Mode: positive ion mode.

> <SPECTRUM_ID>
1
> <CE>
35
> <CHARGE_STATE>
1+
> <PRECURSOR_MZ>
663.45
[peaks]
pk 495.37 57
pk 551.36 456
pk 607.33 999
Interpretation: Tentative composition C42H64O4P+. The call may need more than this one scan. Observed at 103.9 min.

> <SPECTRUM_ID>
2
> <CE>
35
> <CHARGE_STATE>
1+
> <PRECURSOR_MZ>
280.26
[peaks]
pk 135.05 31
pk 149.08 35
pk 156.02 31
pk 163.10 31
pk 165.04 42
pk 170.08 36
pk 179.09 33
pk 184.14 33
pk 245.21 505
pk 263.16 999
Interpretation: Tentative composition C18H34NO+. The call may need more than this one scan. Observed at 101.1 min.

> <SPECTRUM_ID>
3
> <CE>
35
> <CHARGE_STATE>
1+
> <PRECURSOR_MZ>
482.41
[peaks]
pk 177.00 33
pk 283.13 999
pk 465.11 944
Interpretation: Tentative composition C25H56NO7+. The call may need more than this one scan. Observed at 101.2 min.

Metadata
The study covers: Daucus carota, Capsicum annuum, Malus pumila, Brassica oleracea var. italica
MS platform: LTQ-FT (Thermo Fisher Scientific)
Sample: isolate: KDRI2022_SE62_KP010; tissue: peeled fruit; organism: Citrus unshiu
Dataset: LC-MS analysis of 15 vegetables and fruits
